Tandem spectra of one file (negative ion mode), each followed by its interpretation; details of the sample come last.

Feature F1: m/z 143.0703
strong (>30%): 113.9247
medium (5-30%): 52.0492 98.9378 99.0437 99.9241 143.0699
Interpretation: Reads as inorganic or metal-containing ion. Estimated probability 0.80. The spectrum may be mixed. RT = 1365 s Collision energy 21.5.

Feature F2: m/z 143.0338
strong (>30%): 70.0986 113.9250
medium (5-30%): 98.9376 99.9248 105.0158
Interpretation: Reads as inorganic or metal-containing ion. This scan alone may not settle the call. Estimated probability 0.78. The spectrum may be mixed. RT = 1369 s Collision energy 21.5.

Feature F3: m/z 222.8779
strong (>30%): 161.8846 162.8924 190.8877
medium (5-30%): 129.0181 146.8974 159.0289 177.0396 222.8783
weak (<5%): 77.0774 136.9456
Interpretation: Reads as inorganic or metal-containing ion. Estimated probability 0.80. RT = 1365 s Collision energy 21.5.

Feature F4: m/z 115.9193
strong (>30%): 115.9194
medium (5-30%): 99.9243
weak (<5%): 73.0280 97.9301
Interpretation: Reads as inorganic or metal-containing ion. This scan alone may not settle the call. Estimated probability 0.78. RT = 1360 s Collision energy 21.5.

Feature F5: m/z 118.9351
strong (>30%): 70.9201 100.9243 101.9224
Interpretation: Reads as inorganic or metal-containing ion. This scan alone may not settle the call. Estimated probability 0.78. The spectrum may be mixed. RT = 1367 s Collision energy 21.5.

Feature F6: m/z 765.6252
strong (>30%): 125.0959 499.3643 [C28H51O7-] 527.3954 [C30H55O7-]
medium (5-30%): 187.0965 [C9H15O4-] 243.1235 [C12H19O5-] 255.2331 [C16H31O2-] 261.1334 [C12H21O6-] 283.2641 [C18H35O2-] 765.6226 [C46H85O8- precursor]
weak (<5%): 112.9843 169.0861 [C9H13O3-]
Interpretation: Ion formula C46H85O8-; adduct and structure open. Class: Glycerolipids. Estimated probability 0.96. RT = 1364 s Collision energy 21.5.

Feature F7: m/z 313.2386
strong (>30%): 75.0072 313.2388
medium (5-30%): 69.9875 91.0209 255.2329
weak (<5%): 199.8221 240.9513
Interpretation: C18H33O4-; most likely C18H34O4 as [M-H]-. No structure assigned. Some main peaks are unassigned, so the spectrum may be mixed. RT = 1355 s Collision energy 21.5.

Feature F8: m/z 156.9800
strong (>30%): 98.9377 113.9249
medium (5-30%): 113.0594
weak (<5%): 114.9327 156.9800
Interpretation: Reads as inorganic or metal-containing ion. Estimated probability 0.80. RT = 1363 s Collision energy 21.5.

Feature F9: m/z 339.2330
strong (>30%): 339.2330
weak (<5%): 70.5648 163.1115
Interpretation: Ion formula C23H31O2-; adduct and structure open. This scan alone may not settle the call. RT = 1361 s Collision energy 21.5.

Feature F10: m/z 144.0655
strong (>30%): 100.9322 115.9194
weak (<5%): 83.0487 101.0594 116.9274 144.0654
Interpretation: Reads as inorganic or metal-containing ion. Estimated probability 0.80. RT = 1366 s Collision energy 21.5.

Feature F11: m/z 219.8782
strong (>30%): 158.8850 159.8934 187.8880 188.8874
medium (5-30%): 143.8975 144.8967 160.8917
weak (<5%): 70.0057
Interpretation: Reads as inorganic or metal-containing ion. Estimated probability 0.80. RT = 1365 s Collision energy 21.5.

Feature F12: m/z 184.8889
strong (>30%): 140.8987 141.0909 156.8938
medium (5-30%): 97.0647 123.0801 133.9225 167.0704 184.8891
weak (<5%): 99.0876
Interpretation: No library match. Formula: undetermined. Mass differences fit CO to 156.8938, CO2 to 140.8987. The spectrum may be mixed. RT = 1367 s Collision energy 21.5.

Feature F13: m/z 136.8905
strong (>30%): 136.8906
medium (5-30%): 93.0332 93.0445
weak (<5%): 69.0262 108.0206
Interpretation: Reads as inorganic or metal-containing ion. This scan alone may not settle the call. Estimated probability 0.78. The spectrum may be mixed. RT = 1367 s Collision energy 21.5.

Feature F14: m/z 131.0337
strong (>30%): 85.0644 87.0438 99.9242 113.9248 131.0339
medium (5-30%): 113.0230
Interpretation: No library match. Formula: undetermined. Mass differences fit CO2 to 87.0438. The spectrum may be mixed. RT = 1368 s Collision energy 21.5.

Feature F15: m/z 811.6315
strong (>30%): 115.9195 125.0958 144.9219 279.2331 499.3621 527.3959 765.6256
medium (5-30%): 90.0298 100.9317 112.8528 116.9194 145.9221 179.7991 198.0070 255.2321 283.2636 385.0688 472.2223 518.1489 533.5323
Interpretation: Tentative composition C47H87O10-. This ion alone may not settle the call. RT = 1367 s Collision energy 21.5.

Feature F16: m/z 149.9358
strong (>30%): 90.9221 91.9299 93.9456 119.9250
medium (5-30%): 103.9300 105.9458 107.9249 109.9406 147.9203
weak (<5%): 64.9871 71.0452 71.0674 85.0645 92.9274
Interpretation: Reads as inorganic or metal-containing ion. Estimated probability 0.80. RT = 1360 s Collision energy 21.5.

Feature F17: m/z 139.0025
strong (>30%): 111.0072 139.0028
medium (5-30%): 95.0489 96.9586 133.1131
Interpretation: Reads as inorganic or metal-containing ion. This scan alone may not settle the call. Estimated probability 0.78. The spectrum may be mixed. RT = 1356 s Collision energy 21.5.

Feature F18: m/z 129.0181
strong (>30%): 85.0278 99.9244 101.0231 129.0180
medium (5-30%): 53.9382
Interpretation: Reads as inorganic or metal-containing ion. This scan alone may not settle the call. Estimated probability 0.78. The spectrum may be mixed. RT = 1355 s Collision energy 21.5.

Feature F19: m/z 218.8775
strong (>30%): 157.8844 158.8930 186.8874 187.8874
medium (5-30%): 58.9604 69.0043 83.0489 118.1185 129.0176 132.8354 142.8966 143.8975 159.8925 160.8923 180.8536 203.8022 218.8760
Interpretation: Reads as inorganic or metal-containing ion. Estimated probability 0.80. RT = 1362 s Collision energy 21.5.

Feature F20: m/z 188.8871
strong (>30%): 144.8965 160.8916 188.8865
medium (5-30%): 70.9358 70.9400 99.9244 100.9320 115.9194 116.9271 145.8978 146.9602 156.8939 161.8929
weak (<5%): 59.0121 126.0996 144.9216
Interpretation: Reads as inorganic or metal-containing ion. Estimated probability 0.80. RT = 1366 s Collision energy 21.5.

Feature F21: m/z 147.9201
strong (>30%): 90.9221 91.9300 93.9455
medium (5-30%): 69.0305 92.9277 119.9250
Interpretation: Reads as inorganic or metal-containing ion. Estimated probability 0.80. RT = 1362 s Collision energy 21.5.

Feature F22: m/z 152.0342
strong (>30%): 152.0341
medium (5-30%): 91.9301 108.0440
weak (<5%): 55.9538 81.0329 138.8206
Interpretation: Reads as inorganic or metal-containing ion. This scan alone may not settle the call. Estimated probability 0.78. RT = 1355 s Collision energy 21.5.

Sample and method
Source: Solanum lycopersicum
MS platform: Thermo Q Exactive Plus Orbitrap
Sample metadata: extract: isopropanol/chloroform/methanol lipid extraction; material: roots; treatment: control (no waterlogging); method: C30 reversed phase, negative mode; strain: Moneymaker; chromatography: Reversed phase; Thermo Accucore C30 (150 x 2.1mm,2.6um)
Study: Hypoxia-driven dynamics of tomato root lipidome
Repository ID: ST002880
